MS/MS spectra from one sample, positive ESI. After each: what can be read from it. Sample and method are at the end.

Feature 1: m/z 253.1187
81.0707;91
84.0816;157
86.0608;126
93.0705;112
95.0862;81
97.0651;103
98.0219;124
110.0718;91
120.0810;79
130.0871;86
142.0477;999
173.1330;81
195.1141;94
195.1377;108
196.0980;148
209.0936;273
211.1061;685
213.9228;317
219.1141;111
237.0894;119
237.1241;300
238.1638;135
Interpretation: Tentative composition C12H17N2O4+. This spectrum alone may not be enough to confirm it. RT = 1.1 min

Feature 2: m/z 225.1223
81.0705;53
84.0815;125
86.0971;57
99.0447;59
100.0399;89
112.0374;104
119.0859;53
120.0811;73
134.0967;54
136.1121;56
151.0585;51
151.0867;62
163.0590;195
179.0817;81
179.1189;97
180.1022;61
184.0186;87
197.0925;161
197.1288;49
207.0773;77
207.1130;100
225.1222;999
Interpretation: Tentative composition C9H18N2NaO3+. This scan alone may not settle the call. RT = 1.1 min

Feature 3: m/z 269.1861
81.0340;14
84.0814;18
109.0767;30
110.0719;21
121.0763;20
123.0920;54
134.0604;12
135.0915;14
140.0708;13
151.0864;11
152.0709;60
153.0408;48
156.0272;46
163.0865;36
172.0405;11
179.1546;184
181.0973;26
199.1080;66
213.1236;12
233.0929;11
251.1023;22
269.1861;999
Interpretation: Fragments with one fitting formula: 135.0915 C8H11N2+, 123.0920 C7H11N2+, 121.0763 C7H9N2+, 109.0767 C6H9N2+, 84.0814 C5H10N+, 81.0340 C5H5O+. Candidate ion formulas, none certain: C14H25N2O3+ (71% of fragment height). RT = 1.1 min

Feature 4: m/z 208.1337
84.9604;102
103.0548;53 "C8H7+"
107.0496;45 "C7H7O+"
125.9868;23
128.0498;21
131.0494;126 "C9H7O+ (C3H11NO lost)"
143.9970;35
144.0446;21
146.0603;999 "C9H8NO+ (C3H10O lost)"
149.0599;45 "C9H9O2+ (C3H9N lost)"
162.0552;94
190.0501;48
190.0863;29
208.1335;456 "C12H18NO2+ precursor"
Interpretation: Tentative composition C12H18NO2+. RT = 1.1 min

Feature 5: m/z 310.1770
84.0814;31
98.0607;164 "C5H8NO+"
105.0704;171 "C8H9+"
116.0711;209 "C5H10NO2+"
120.0813;90 "C8H10N+"
122.0968;162 "C8H12N+"
126.0554;208 "C6H8NO2+"
136.0759;20
167.1181;62 "C9H15N2O+"
177.1023;48 "C10H13N2O+"
195.1129;154 "C10H15N2O2+"
203.9971;153
213.1237;999 "C10H17N2O3+ (C5H7NO lost)"
222.0076;177
246.0076;21
264.0200;45
282.0288;69
292.1185;33
310.1759;585 "C15H24N3O4+ precursor"
Interpretation: Likely Pro-Pro-Pro, O=C(O)C1CCCN1C(=O)C1CCCN1C(=O)C1CCCN1 or a close isomer (C15H23N3O4, [M+H]+). Likely class: Polypeptides. RT = 1.1 min.
Ranked candidates for C15H23N3O4 [M+H]+: 0.74 Pro-Pro-Pro, O=C(O)C1CCCN1C(=O)C1CCCN1C(=O)C1CCCN1 | 0.26 none of these

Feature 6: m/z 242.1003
84.0814;16 "C5H10N+"
86.0971;11 "C5H12N+"
111.0444;7 "C6H7O2+"
112.0373;80 "C3H7NNaO2+"
112.0761;5 "C6H10NO+"
113.0214;37 "C3H6NaO3+"
113.1079;5
129.1024;7
141.1024;18
152.1049;10 "C7H15NNaO+ (C2H2O4 lost)"
153.0524;81 "C6H10NaO3+ (C3H7NO2 lost)"
169.0978;7
171.0631;10 "C6H12NaO4+ (C3H5NO lost)"
194.0796;8 "C8H13NNaO3+ (CH4O2 lost)"
197.1654;19
198.1261;5
224.0897;101 "C9H15NNaO4+ (H2O lost)"
225.1600;110
242.1001;999 "C9H17NNaO5+ precursor"
Interpretation: [M+Na]+ of C9H17NO5, probably pantothenic acid, CC(C)(CO)C(O)C(=O)NCCC(=O)O. Likely class: Organooxygen compounds. RT = 1.2 min.
Ranked candidates for C9H17NO5 [M+Na]+: 0.76 pantothenic acid, CC(C)(CO)C(O)C(=O)NCCC(=O)O | 0.06 3-[(2,4-dihydroxy-4-methylpentanoyl)amino]propanoic acid, CC(C)(O)CC(O)C(=O)NCCC(=O)O | 0.05 CC(C)(CO)C(O)C(=O)OCCC(N)=O | 0.13 none of these

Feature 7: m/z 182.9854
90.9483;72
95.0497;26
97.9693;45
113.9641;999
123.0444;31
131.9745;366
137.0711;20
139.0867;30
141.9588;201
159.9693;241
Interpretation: Reads as inorganic or metal-containing ion. RT = 1.2 min

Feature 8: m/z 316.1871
84.0451;25
84.0815;22
86.0973;25
101.0715;50 "C4H9N2O+"
105.0705;53 "C8H9+"
116.0711;999 "C5H10NO2+"
122.0965;67 "C8H12N+"
128.1073;120 "C7H14NO+"
155.1183;22
158.0928;22
173.1288;560 "C8H17N2O2+"
194.0788;36
201.1236;213 "C9H17N2O3+"
212.0920;22
217.1160;39
Interpretation: Tentatively Val-Thr-Pro, CC(C)C(N)C(=O)NC(C(=O)N1CCCC1C(=O)O)C(C)O or a related isomer (C14H25N3O5, [M+H]+). Likely class: Carboxylic acids and derivatives. RT = 1.2 min.
Ranked candidates for C14H25N3O5 [M+H]+: 0.29 Thr-Val-Pro, CC(C)C(NC(=O)C(N)C(C)O)C(=O)N1CCCC1C(=O)O | 0.05 Val-Thr-Pro, CC(C)C(N)C(=O)NC(C(=O)N1CCCC1C(=O)O)C(C)O | 0.04 Leu-Ser-Pro, CC(C)CC(N)C(=O)NC(CO)C(=O)N1CCCC1C(=O)O | 0.04 Ser-Leu-Pro, CC(C)CC(NC(=O)C(N)CO)C(=O)N1CCCC1C(=O)O | 0.58 none of these

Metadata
Organism: Mus musculus
MS platform: Q Exactive
Study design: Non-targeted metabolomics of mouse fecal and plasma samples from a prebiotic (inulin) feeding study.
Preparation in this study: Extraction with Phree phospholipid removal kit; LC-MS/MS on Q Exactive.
Material: feces
Treatment: inulin prebiotic
Extract: Phree phospholipid removal kit
Title: Plasma and Fecal Samples
Tags: metabolomics, plasma
